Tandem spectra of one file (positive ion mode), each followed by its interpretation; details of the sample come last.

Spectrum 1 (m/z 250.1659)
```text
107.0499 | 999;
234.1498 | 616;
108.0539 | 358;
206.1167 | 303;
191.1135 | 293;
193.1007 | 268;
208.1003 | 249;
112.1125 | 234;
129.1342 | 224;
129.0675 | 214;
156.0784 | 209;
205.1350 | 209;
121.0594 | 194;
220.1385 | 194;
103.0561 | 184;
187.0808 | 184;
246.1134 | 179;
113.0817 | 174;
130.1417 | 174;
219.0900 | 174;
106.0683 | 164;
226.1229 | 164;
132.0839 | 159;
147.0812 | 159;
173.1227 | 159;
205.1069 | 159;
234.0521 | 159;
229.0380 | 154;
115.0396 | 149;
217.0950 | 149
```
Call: Neutral losses: C2H7N to 205.1069. Small ions: 112.1125 C7H14N+. Observed at 2.0 min.

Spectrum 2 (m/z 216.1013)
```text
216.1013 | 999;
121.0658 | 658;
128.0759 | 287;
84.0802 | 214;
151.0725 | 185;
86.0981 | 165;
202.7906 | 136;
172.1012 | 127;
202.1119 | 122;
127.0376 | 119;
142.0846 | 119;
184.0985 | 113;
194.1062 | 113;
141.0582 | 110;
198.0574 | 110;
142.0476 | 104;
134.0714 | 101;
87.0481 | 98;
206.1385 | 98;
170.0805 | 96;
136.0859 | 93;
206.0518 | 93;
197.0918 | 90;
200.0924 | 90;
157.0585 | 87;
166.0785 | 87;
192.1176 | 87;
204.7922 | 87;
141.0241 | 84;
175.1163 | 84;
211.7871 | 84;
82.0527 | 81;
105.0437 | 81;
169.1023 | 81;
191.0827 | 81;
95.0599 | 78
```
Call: Best ion formula, uncertain: C13H14NO2+. Observed at 1.6 min.

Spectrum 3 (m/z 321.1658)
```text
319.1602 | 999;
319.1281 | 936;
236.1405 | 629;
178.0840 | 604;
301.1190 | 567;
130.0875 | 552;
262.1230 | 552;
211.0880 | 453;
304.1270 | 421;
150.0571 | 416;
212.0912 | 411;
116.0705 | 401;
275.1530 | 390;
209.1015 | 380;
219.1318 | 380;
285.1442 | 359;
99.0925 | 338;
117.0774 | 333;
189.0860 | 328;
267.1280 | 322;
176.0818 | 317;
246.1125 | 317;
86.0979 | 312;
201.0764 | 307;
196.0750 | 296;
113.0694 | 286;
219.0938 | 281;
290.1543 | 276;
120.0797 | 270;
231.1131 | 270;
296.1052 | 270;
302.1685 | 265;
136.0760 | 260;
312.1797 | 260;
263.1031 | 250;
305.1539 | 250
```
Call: Neutral losses: 2 H2O to 285.1442. Small ions: 130.0875 C6H12NO2+, 116.0705 C5H10NO2+, 99.0925 C5H11N2+. Observed at 1.5 min.

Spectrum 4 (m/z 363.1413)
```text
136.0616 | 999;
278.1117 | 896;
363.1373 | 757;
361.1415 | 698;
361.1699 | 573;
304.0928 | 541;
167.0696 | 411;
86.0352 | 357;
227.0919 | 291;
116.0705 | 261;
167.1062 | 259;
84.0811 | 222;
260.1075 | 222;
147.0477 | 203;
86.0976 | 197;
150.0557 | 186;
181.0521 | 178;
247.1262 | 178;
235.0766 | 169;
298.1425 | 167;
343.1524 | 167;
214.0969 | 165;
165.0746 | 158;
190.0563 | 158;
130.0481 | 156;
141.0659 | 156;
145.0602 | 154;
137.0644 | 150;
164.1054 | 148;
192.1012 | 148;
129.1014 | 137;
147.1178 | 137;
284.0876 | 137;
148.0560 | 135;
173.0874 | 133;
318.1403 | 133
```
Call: Small ions: 147.1178 C11H15+, 145.0602 C5H9N2O3+, 116.0705 C5H10NO2+, 86.0976 C5H12N+, 84.0811 C5H10N+. Observed at 1.6 min.

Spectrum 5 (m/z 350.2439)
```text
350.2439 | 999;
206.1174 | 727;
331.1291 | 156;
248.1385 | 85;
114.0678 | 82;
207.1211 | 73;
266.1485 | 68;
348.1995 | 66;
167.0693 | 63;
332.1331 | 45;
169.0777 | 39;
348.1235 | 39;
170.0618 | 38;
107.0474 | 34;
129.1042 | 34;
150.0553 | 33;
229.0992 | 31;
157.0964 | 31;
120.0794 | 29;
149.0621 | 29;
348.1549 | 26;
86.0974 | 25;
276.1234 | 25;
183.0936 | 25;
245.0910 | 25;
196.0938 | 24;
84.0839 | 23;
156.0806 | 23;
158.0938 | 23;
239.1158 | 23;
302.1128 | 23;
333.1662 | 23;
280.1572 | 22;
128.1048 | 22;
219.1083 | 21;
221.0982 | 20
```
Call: Ranked ion formulas (unconfirmed): C19H32N3O3+, score 0.22. Observed at 1.8 min.

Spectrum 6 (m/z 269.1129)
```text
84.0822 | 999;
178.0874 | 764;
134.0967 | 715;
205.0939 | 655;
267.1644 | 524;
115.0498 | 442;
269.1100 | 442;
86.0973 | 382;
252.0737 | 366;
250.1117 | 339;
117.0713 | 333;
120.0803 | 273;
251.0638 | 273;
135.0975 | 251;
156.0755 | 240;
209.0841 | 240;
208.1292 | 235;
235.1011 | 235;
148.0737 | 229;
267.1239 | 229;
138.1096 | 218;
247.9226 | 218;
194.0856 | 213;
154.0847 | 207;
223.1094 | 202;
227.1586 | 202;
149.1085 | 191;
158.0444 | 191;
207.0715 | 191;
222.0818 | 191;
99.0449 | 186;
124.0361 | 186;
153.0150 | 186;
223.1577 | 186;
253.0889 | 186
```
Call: Best ion formula, uncertain: C12H17N2O5+. Observed at 1.8 min.

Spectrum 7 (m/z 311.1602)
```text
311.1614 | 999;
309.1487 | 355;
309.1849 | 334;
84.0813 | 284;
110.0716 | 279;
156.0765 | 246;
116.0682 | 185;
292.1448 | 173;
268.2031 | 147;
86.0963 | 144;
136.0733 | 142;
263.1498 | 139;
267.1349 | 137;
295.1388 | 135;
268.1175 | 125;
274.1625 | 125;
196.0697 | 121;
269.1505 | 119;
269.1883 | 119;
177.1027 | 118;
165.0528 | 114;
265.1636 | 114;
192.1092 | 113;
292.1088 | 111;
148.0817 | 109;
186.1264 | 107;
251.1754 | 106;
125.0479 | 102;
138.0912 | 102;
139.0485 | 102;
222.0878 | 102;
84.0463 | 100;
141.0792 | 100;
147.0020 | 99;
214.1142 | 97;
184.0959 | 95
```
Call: Best ion formula, uncertain: C15H23N2O5+. This spectrum alone may not be enough to confirm it. Observed at 1.7 min.

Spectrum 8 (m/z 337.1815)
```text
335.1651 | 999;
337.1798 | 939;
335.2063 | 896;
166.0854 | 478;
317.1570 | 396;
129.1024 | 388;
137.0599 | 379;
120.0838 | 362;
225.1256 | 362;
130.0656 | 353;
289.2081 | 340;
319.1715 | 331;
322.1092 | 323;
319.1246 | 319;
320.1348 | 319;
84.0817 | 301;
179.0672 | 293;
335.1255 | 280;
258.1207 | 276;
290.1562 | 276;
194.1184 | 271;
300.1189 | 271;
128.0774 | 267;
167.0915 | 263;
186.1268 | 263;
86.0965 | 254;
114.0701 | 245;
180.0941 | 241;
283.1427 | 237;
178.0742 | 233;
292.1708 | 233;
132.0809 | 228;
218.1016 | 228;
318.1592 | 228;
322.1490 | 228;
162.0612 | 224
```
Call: Neutral losses: H2O to 319.1715. Small ions: 132.0809 C9H10N+, 130.0656 C9H8N+, 86.0965 C5H12N+, 84.0817 C5H10N+. Observed at 2.0 min.

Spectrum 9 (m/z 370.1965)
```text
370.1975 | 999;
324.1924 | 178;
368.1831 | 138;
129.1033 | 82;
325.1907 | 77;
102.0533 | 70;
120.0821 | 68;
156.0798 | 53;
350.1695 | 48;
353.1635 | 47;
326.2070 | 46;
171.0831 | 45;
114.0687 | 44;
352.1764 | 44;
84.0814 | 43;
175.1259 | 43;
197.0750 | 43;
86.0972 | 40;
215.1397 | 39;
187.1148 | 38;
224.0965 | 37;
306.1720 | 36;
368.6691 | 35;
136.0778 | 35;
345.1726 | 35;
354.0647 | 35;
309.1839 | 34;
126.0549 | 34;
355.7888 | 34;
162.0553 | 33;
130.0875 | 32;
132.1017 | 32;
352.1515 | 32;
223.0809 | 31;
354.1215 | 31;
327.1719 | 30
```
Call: Neutral losses: CO2 to 326.2070, CH2O2 to 324.1924. Small ions: 130.0875 C6H12NO2+, 129.1033 C6H13N2O+, 120.0821 C8H10N+, 86.0972 C5H12N+, 84.0814 C5H10N+. Observed at 1.8 min.

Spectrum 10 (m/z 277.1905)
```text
277.1907 | 999 <precursor>;
206.1176 | 806 <C12H16NO2+ (loss of C4H9N)>;
207.1228 | 119;
188.0722 | 55;
116.0694 | 49 <C5H10NO2+>;
231.1122 | 42;
272.1612 | 41;
132.0802 | 39 <C9H10N+>;
212.0925 | 38;
185.1050 | 35;
110.0710 | 33;
130.0664 | 33 <C9H8N+>;
258.0778 | 33;
258.1362 | 33;
206.0843 | 32;
166.1168 | 31;
144.0796 | 30;
118.0646 | 30;
222.1297 | 29;
255.1368 | 27;
114.0645 | 27;
232.0931 | 27;
130.0855 | 26;
232.1230 | 26;
122.0709 | 25;
136.0778 | 25;
146.0581 | 25;
84.0800 | 25;
257.0861 | 24;
199.0862 | 24;
247.1144 | 23;
253.2118 | 23;
267.1320 | 23;
275.2009 | 23;
261.1234 | 23;
120.0826 | 22
```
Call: Best ion formula, uncertain: C16H25N2O2+. Observed at 1.6 min.

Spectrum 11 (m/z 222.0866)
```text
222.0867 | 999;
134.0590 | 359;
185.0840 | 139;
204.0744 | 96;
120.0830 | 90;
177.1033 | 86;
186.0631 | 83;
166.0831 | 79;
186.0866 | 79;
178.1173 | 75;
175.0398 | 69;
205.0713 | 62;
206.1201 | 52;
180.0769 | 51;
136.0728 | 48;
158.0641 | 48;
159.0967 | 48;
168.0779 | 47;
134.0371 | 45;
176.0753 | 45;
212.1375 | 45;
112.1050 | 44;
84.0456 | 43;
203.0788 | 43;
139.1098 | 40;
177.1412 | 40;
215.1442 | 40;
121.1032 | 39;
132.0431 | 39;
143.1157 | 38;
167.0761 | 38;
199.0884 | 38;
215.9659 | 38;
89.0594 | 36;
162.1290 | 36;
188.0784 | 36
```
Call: Neutral losses: C2H2O to 180.0769. Small ions: 89.0594 C4H9O2+, 84.0456 C4H6NO+. Observed at 1.6 min.

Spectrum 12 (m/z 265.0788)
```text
150.0785 | 999;
265.0749 | 492;
120.0442 | 455 <C7H6NO+>;
176.0950 | 264;
149.0304 | 255;
110.0731 | 164;
263.1481 | 134;
158.0173 | 125;
246.1403 | 125;
120.9622 | 121;
244.0545 | 115;
185.0426 | 112 <C6H10NaO5+ (loss of C4H4N2)>;
194.1090 | 112;
257.1411 | 103;
145.0299 | 100;
153.0717 | 100;
170.1166 | 100;
178.8793 | 100;
204.0970 | 100;
236.1128 | 100;
186.0902 | 97;
144.0832 | 94;
158.0908 | 94;
170.0423 | 91 <C5H9NNaO4+ (loss of C5H5NO)>;
201.1223 | 91;
241.0621 | 91;
200.0888 | 88;
102.0911 | 85 <C5H12NO+>;
150.0517 | 85 <C6H9NNaO2+>;
168.9554 | 85;
183.0694 | 85;
263.0339 | 85;
129.1373 | 82;
140.0730 | 82;
220.0543 | 82;
246.0339 | 82
```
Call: Ion C10H14N2NaO5+, likely [M+Na]+ of C10H14N2O5; structure open. This ion alone may not settle the call. Observed at 1.0 min.

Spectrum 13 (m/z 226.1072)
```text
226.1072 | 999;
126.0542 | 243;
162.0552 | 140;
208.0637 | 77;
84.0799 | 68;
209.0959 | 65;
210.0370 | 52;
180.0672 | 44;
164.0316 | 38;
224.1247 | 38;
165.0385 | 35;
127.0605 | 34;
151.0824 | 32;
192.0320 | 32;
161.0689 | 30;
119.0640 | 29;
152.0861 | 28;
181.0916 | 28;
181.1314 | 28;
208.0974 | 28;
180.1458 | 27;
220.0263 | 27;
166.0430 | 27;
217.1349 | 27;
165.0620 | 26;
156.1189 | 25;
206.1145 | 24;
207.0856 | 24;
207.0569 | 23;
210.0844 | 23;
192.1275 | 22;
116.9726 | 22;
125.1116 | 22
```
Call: Best ion formula, uncertain: C11H16NO4+. Observed at 1.8 min.

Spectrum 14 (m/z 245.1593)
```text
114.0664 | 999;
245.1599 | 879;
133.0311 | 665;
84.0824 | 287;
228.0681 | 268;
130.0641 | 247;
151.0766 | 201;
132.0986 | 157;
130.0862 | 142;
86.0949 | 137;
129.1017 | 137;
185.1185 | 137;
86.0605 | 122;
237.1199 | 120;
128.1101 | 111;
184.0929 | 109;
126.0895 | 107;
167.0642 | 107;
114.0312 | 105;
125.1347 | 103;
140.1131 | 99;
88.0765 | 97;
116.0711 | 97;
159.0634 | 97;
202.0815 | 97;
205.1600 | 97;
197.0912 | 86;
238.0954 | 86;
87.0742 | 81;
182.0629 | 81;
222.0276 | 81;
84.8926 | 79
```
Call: Best ion formula, uncertain: C10H21N4O3+. This scan alone may not settle the call. Observed at 1.6 min.

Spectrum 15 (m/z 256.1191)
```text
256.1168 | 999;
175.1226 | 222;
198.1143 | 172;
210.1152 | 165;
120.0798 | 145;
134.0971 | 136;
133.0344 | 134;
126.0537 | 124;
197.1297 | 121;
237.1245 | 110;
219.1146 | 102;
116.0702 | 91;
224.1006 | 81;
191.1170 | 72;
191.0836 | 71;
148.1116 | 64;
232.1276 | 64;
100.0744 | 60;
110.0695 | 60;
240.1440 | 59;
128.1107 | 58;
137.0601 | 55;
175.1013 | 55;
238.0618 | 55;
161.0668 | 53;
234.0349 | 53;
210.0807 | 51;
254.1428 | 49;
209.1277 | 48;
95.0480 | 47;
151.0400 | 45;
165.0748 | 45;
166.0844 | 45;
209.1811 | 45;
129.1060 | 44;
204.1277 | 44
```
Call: Neutral losses: CH2O2 to 210.1152. Small ions: 134.0971 C9H12N+, 116.0702 C5H10NO2+. Observed at 1.5 min.

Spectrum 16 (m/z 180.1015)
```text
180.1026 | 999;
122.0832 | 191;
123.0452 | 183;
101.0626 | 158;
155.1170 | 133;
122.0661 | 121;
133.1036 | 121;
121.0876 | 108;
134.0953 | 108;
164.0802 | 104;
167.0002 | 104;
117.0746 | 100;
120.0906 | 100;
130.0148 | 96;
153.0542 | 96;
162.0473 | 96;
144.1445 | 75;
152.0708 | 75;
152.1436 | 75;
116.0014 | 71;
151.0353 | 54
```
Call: Ion C10H14NO2+, likely [M+H]+ of C10H13NO2; structure open. Observed at 2.0 min.

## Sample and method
Sample origin: Mus musculus
Instrument: maXis
Material: cecum
Treatment: Streptococcus with PIC
Study: CalTech murine model autism study
